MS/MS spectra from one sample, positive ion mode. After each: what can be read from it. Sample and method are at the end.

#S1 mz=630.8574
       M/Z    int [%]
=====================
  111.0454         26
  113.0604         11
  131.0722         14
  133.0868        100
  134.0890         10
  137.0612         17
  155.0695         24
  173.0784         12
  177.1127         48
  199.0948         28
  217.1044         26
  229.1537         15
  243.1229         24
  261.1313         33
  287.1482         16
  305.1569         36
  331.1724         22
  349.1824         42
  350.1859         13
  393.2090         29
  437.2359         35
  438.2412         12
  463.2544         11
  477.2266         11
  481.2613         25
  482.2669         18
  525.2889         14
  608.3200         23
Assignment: Low-mass fragments fit 133.0868 C6H13O3+, 113.0604 C6H9O2+, 111.0454 C6H7O2+. Commonly read as 133.0868 (polyethylene glycol unit), though other structures fit. Retention time: 4.8 min.

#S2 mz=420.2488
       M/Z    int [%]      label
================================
  108.0822         16
  120.0814         18  C8H10N+
  129.1044          8
  131.0838         10
  134.0941         14
  146.0552         10 C4H8N3O3+
  148.0789          8
  150.0913         15 C9H12NO+
  159.0977         12
  168.1024         91 C9H14NO2+
  169.1014         10  C13H13+
  176.0882         10
  180.1007         22
  183.0816          9 C13H11O+
  194.1043        100 C10H14N2O2+•
  231.1476         13
  249.1606         81 C14H21N2O2+
  250.1632         14
  251.1103          9
  277.1561         51 C15H21N2O3+
  278.1533         14 C19H20NO+
  294.1618         11 C20H22O2+•
  295.1649         82 C15H23N2O4+
  296.1685         15
  303.1807         10
  321.1778         17
  374.2439         24 C21H32N3O3+
  420.2478         74 C22H34N3O5+ (precursor)
Assignment: Ion formula probably C22H34N3O5+. Retention time: 4.7 min.

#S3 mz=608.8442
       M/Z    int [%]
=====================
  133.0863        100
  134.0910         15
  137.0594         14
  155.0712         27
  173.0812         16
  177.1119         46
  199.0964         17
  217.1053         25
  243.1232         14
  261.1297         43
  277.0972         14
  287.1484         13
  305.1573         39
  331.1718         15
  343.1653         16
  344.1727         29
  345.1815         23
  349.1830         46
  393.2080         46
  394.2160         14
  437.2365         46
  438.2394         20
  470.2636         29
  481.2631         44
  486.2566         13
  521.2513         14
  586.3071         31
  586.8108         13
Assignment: Low-mass fragments fit 155.0712 C8H11O3+. Retention time: 4.8 min.

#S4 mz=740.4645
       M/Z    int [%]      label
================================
  131.0729         11
  133.0858        100 C6H13O3+
  136.0728         19
  155.0836         13
  159.0923         10
  175.0987          9
  177.1132         85 C8H17O4+
  178.1140         11
  221.1402         32 C10H21O5+
  242.1493         13
  244.1286         12
  263.1383         11
  265.1647         10 C12H25O6+
  279.1632         15 C19H21NO+•
  302.1271         13
  309.1859         16 C21H25O2+
  353.2163         13 C16H33O8+
  355.2393         11
  361.0966         13 C11H21O13+
  399.2185         12 C24H31O5+
  434.2319         12
  478.1801         10
  485.1585         10
  501.5201          9
  593.1306         10
  623.2864         12
  723.4272         18
  740.4648         29 C32H70NO17+ (precursor)
Assignment: Likely HO-PEG16-OH, OCCOCCOCCOCCOCCOCCOCCOCCOCCOCCOCCOCCOCCOCCOCCOCCO (C32H66O17, [M+NH4]+). Class: Organooxygen compounds. Retention time: 4.4 min.
Ranked candidates for C32H66O17 [M+NH4]+: HO-PEG16-OH, OCCOCCOCCOCCOCCOCCOCCOCCOCCOCCOCCOCCOCCOCCOCCOCCO (0.85); other (0.15)

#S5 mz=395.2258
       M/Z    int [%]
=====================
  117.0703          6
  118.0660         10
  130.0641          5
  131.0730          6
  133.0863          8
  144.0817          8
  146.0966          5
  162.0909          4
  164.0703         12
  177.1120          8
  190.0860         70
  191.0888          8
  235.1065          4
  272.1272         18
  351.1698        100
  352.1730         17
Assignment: Low-mass fragments fit 146.0966 C10H12N+, 144.0817 C10H10N+, 118.0660 C8H8N+, 117.0703 C9H9+. Retention time: 4.5 min.

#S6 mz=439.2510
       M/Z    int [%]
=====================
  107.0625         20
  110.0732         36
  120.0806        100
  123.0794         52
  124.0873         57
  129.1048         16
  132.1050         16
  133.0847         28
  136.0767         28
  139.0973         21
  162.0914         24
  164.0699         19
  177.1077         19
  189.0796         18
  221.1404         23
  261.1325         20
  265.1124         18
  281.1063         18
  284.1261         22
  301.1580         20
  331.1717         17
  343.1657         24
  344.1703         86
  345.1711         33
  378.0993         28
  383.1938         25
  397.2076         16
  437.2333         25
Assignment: Neutral losses: C3H6 to 397.2076. Low-mass fragments fit 136.0767 C8H10NO+, 120.0806 C8H10N+. Commonly read as 136.0767 (tyrosine immonium), 120.0806 (phenylalanine immonium), though other structures fit. Retention time: 4.7 min.

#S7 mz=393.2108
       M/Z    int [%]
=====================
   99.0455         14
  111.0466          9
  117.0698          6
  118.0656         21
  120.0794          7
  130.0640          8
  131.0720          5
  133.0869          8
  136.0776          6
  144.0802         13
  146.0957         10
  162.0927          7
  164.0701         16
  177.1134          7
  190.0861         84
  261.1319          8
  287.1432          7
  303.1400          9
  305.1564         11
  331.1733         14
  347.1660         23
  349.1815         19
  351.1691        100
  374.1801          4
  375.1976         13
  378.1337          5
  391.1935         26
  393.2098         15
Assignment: Low-mass fragments fit 133.0869 C6H13O3+, 118.0656 C8H8N+, 117.0698 C9H9+. Retention time: 4.4 min.

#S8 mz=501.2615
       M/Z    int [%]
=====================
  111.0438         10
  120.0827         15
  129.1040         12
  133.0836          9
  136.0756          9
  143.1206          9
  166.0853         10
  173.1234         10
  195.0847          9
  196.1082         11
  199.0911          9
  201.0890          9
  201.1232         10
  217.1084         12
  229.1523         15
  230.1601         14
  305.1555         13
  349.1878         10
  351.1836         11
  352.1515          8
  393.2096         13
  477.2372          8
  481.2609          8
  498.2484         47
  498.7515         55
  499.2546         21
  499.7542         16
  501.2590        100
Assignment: No confident match or formula. Retention time: 4.5 min.

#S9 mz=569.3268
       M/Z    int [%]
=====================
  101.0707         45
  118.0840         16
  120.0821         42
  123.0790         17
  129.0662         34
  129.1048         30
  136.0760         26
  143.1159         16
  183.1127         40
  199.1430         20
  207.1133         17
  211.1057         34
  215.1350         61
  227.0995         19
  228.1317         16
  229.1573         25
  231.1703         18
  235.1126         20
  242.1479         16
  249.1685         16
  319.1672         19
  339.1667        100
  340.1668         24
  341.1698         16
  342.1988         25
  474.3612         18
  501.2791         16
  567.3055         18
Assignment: Low-mass fragments fit 120.0821 C8H10N+, 101.0707 C4H9N2O+. Commonly read as 120.0821 (phenylalanine immonium), though other structures fit. Retention time: 4.5 min.

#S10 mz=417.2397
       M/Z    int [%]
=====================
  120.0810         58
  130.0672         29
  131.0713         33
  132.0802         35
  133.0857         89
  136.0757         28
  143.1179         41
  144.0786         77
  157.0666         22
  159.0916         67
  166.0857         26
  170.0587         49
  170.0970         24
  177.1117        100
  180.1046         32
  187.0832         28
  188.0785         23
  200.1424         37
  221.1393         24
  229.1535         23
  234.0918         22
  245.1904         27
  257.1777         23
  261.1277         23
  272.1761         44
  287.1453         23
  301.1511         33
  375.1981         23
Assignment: Low-mass fragments fit 170.0970 C12H12N+, 159.0916 C10H11N2+, 131.0713 C6H11O3+, 120.0810 C8H10N+. Commonly read as 159.0916 (tryptophan immonium), 120.0810 (phenylalanine immonium), though other structures fit. Retention time: 4.6 min.

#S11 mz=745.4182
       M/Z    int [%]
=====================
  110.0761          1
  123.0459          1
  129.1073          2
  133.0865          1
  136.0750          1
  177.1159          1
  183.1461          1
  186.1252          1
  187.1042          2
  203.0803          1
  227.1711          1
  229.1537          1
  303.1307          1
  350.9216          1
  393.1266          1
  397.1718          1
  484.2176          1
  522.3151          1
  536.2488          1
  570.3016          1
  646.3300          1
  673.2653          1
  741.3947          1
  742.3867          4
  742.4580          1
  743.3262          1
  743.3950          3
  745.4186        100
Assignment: Ion formula probably C32H66NaO17+. A better scan would help confirm this. Retention time: 4.4 min.

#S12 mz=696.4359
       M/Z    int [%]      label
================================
   78.9370         13
  120.0816         20
  133.0864        100 C6H13O3+
  134.0886         13
  136.0757         16
  164.0718         16 C9H10NO2+
  177.1131         74 C8H17O4+
  185.0894         15
  187.1034         15
  215.1380         18
  221.1375         24 C10H21O5+
  228.1281         14
  230.1062         14
  302.1068         17 C9H20NO10+
  302.1567         21
  307.1755         15 C14H27O7+
  309.1933         14
  347.2037         14 C24H27O2+
  351.1609         17 C22H23O4+
  394.1715         15
  399.1609         14
  406.2131         14
  416.2581         18
  447.2215         15
  454.7225         14
  476.2448         14
  596.6447         13
  679.4080         37 C30H63O16+
Assignment: Ion formula probably C30H66NO16+. Retention time: 4.4 min.

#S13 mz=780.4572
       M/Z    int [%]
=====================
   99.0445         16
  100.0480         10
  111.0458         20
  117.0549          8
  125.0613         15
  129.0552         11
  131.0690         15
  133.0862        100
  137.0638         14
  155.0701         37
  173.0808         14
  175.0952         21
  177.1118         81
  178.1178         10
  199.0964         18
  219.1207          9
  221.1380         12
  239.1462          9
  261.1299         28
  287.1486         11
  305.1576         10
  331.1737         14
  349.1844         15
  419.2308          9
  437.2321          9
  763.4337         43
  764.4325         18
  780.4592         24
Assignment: Neutral losses: NH3 to 763.4337. Low-mass fragments fit 117.0549 C5H9O3+. Retention time: 4.4 min.

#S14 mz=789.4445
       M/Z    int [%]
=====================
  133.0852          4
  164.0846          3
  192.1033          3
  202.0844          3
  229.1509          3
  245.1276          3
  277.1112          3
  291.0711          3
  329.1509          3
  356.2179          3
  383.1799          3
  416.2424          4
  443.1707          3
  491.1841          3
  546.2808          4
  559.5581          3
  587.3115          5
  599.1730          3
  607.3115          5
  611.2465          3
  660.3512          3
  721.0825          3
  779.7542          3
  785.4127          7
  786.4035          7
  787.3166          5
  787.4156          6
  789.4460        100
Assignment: Ion formula probably C34H70NaO18+. Another ion of the same compound would help confirm this. Retention time: 4.6 min.

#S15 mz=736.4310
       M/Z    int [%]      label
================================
   99.0452         24  C5H7O2+
  111.0449         29  C6H7O2+
  125.0592         10  C7H9O2+
  131.0716         10 C6H11O3+
  133.0863        100 C6H13O3+
  134.0924         15
  137.0613         20
  155.0698         51 C8H11O3+
  173.0819         25 C8H13O4+
  175.0968         21 C8H15O4+
  177.1124         67 C8H17O4+
  187.0998          9
  199.0935         13
  217.1074         14 C10H17O5+
  221.1380         18 C10H21O5+
  226.1190          9
  239.1485         16 C10H23O6+
  261.1301         11
  265.1636         11 C12H25O6+
  287.1492         22 C14H23O6+
  305.1575         22
  327.1999          9 C14H31O8+
  349.1860         13 C16H29O8+
  520.2819         10
  719.4086         54 C32H63O17+
  720.4077         27 C31H62NO17+
  721.4080          9
  736.4340         24 C32H66NO17+ (precursor)
Assignment: Ion formula probably C32H66NO17+. Retention time: 4.3 min.

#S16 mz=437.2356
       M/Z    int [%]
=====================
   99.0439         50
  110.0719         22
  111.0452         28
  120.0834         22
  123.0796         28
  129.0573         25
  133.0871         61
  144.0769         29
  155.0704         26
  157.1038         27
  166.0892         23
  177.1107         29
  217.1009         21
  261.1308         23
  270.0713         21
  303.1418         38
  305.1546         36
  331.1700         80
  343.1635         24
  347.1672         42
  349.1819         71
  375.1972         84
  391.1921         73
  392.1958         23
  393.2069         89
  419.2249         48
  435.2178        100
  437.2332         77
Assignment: Likely formula C18H38O10 ([M+Na]+, ion C18H38NaO10+). Retention time: 4.6 min.

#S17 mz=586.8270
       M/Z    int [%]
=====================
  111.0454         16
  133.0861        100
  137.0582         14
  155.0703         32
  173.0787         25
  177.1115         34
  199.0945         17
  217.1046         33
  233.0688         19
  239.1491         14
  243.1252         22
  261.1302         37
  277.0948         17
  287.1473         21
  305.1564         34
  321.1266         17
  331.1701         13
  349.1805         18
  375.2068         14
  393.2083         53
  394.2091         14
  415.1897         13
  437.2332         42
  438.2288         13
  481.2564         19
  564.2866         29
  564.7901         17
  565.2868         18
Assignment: Low-mass fragments fit 111.0454 C6H7O2+. Retention time: 4.7 min.

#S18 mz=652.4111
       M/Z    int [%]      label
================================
  129.1036         27
  133.0871        100 C6H13O3+
  134.0911         24
  136.0766         30
  141.1014         22
  163.2115         19
  164.0697         79 C9H10NO2+
  175.1202         20
  177.1105         54
  178.1214         23
  182.0820         81 C9H12NO3+
  187.1491         20  C14H19+
  221.1370         36
  229.1489         22
  253.1249         20
  287.1332         22 C10H23O9+
  309.1832         21 C21H25O2+
  347.1588         28 C15H25NO8+•
  348.1529         22 C11H26NO11+
  390.1779         29
  397.2537         21
  480.2238         19
  495.2545         28
  584.1847         24
  635.3831         34 C28H59O15+
  636.3851         29 C27H58NO15+
  650.3351         19
  652.4058         21 C28H62NO15+ (precursor)
Assignment: Ion formula probably C28H62NO15+. Retention time: 4.3 min.

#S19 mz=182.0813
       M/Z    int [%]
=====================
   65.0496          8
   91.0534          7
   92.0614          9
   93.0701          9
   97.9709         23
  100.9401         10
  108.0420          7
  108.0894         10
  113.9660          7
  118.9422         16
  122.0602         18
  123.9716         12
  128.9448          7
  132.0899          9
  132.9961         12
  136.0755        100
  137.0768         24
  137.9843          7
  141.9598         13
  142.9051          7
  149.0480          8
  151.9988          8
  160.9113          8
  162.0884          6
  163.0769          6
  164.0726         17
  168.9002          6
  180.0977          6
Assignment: Likely formula C9H11NO3 ([M+H]+, ion C9H12NO3+). Retention time: 4.3 min.

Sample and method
Sample origin: Homo sapiens
Mass spectrometer: maXis
Study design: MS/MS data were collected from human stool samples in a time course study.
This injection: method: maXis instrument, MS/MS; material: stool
Dataset: Human Stool Study from Human Stool
Accession: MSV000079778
